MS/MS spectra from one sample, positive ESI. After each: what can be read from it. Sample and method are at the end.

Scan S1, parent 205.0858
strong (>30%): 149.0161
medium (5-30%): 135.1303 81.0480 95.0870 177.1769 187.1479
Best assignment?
Best ion formula, uncertain: C12H13O3+. Some main peaks are unassigned, so the spectrum may be mixed. Observed at 28.3 min.

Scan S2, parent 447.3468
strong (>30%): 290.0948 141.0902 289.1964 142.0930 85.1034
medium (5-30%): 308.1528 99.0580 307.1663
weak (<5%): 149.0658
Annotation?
Best ion formula, uncertain: C28H47O4+. Some main peaks are unassigned, so the spectrum may be mixed. Observed at 29.9 min.

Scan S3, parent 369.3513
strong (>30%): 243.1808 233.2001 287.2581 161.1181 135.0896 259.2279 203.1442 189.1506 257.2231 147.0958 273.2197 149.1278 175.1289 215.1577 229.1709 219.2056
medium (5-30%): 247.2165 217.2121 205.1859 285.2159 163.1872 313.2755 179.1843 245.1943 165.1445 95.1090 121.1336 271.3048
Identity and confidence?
Ion formula C27H45+; adduct and structure open. This scan alone may not settle the call. Some main peaks are unassigned, so the spectrum may be mixed. Observed at 28.4 min.

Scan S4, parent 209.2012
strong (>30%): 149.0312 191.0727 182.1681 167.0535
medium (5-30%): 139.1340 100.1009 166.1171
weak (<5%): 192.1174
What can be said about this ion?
Ion formula C13H25N2+; adduct and structure open. This scan alone may not settle the call. Some main peaks are unassigned, so the spectrum may be mixed. Observed at 28.1 min.

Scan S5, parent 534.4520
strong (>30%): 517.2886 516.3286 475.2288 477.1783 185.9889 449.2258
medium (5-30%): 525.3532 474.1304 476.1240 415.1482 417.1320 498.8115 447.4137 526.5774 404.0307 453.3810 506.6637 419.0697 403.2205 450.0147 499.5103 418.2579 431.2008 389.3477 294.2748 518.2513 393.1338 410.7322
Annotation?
Best ion formula, uncertain: C33H60NO4+. This scan alone may not settle the call. Observed at 29.4 min.

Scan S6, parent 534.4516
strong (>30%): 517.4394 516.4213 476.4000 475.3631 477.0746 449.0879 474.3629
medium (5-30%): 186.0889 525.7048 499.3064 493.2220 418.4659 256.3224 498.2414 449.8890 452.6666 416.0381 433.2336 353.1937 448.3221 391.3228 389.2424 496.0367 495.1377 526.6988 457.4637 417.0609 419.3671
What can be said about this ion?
Best ion formula, uncertain: C33H60NO4+. This scan alone may not settle the call. Observed at 30.0 min.

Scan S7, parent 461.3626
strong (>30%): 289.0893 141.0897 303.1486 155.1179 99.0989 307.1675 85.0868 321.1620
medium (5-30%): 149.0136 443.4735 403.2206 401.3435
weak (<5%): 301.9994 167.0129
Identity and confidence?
Best ion formula, uncertain: C29H49O4+. This ion alone may not settle the call. Some main peaks are unassigned, so the spectrum may be mixed. Observed at 29.9 min.

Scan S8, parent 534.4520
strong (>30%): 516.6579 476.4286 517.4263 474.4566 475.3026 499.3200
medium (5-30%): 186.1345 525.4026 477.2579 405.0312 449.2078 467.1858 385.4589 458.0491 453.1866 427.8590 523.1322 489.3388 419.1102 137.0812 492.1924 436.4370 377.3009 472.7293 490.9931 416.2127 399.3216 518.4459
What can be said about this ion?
Best ion formula, uncertain: C33H60NO4+. Observed at 28.9 min.

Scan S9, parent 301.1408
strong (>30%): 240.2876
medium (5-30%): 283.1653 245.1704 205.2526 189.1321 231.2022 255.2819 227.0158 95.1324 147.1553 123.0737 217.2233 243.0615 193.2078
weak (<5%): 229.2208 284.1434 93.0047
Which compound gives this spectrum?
Ion formula C16H22NaO4+; adduct and structure open. This ion alone may not settle the call. Observed at 28.3 min.

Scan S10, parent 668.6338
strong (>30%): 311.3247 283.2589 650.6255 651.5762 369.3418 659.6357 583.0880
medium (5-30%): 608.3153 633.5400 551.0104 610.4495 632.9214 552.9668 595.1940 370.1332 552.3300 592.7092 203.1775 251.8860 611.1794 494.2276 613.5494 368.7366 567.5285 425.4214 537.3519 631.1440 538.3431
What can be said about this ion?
Best ion formula, uncertain: C45H82NO2+. This scan alone may not settle the call. Observed at 29.0 min.

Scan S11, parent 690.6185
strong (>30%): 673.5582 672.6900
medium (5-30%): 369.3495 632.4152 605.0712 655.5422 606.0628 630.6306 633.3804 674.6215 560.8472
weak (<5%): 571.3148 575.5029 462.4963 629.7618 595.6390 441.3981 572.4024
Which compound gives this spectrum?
Best ion formula, uncertain: C47H80NO2+. Observed at 28.2 min.

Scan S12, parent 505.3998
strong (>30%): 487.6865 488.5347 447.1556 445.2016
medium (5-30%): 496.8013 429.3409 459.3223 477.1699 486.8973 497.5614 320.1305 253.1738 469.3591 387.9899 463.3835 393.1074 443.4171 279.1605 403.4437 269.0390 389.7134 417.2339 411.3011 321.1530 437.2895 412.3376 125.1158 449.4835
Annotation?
Best ion formula, uncertain: C30H53N2O4+. This scan alone may not settle the call. Some main peaks are unassigned, so the spectrum may be mixed. Observed at 29.1 min.

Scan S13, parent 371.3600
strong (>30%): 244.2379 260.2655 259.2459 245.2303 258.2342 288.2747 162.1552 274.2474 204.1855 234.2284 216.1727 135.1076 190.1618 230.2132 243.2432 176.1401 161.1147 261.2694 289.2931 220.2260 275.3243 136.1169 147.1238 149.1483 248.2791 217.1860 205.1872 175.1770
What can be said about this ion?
Small ions: 147.1238 C5H15N4O+. Observed at 28.3 min.

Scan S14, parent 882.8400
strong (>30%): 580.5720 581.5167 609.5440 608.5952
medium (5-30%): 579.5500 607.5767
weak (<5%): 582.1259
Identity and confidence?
Best ion formula, uncertain: C55H110NO6+. What was isolated is the M+2 isotope of that ion. Observed at 29.3 min.

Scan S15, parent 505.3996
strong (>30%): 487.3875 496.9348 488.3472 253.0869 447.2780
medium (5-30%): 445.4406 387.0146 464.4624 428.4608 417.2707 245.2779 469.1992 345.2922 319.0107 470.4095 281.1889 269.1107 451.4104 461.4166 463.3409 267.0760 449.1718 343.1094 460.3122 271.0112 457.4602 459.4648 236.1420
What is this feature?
Best ion formula, uncertain: C30H53N2O4+. Observed at 28.4 min.

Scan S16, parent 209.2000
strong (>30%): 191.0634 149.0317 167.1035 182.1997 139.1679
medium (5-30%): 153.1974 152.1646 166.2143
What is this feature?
Likely siloxane background ion. This scan alone may not settle the call. Estimated probability 0.80. Observed at 29.1 min.

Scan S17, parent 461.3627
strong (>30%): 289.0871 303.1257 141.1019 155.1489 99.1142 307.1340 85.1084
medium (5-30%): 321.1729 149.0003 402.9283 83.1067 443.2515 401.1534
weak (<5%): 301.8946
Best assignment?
Best ion formula, uncertain: C29H49O4+. This ion alone may not settle the call. Some main peaks are unassigned, so the spectrum may be mixed. Observed at 29.5 min.

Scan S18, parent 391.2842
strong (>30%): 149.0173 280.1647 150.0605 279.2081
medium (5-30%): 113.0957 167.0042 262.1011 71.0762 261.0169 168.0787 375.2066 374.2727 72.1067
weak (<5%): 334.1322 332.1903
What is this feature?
Best ion formula, uncertain: C24H39O4+. Some main peaks are unassigned, so the spectrum may be mixed. Observed at 29.6 min.

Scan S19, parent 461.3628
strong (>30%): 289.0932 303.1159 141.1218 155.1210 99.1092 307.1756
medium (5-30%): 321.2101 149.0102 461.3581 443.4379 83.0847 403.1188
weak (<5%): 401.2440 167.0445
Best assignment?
Best ion formula, uncertain: C29H49O4+. This ion alone may not settle the call. Some main peaks are unassigned, so the spectrum may be mixed. Observed at 28.9 min.

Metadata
Instrument: LTQ Velos ETD
Method: LC-MS/MS lipidomics, positive mode
Run type: pooled QC
Data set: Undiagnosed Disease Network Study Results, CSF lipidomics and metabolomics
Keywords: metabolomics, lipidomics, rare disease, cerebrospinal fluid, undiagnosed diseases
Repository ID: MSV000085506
